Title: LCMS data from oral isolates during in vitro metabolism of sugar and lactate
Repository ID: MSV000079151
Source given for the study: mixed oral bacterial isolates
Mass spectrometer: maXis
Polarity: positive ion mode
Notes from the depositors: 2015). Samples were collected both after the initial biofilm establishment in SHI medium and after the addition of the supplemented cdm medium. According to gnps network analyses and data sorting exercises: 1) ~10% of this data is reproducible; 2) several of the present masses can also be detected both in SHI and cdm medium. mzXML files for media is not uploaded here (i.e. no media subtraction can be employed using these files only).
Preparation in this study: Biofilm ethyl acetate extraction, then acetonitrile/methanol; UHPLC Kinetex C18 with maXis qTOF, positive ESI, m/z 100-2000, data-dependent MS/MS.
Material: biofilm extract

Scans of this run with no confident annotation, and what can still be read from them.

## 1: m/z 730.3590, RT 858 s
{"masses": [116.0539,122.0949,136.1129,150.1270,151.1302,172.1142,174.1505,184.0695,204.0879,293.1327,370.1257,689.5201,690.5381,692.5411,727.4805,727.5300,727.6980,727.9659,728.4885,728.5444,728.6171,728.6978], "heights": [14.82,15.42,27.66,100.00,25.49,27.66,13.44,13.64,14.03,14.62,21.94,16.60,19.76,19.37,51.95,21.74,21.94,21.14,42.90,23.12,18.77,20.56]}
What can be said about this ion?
Low-mass fragments fit 174.1505 C9H20NO2+, 136.1129 C9H14N+.

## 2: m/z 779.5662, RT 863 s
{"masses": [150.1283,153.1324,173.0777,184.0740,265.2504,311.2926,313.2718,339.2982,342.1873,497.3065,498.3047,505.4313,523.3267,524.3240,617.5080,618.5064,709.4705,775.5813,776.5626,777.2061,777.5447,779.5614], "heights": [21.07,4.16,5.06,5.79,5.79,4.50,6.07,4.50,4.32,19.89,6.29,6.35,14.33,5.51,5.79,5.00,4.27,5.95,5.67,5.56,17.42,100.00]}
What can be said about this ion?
Losses from the precursor: C6H10O5 to 617.5080. Low-mass fragments fit 150.1283 C10H16N+.

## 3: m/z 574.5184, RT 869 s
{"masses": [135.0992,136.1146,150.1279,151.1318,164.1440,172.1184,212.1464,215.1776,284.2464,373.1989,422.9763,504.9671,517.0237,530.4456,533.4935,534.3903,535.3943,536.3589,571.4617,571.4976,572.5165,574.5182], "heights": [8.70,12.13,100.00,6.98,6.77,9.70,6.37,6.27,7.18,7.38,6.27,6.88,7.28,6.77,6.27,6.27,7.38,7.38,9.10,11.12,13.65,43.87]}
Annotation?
Low-mass fragments fit 164.1440 C11H18N+, 150.1279 C10H16N+.

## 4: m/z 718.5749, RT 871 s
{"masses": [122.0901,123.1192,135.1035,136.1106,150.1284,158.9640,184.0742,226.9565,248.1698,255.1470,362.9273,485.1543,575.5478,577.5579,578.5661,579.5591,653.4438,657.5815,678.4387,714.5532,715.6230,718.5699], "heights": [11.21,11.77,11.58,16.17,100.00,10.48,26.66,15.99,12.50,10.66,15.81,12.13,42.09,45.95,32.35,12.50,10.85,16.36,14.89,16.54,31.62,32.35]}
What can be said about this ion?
Low-mass fragments fit 150.1284 C10H16N+. Ranked ion formulas (unconfirmed): C40H81NO7P+, score 0.34.
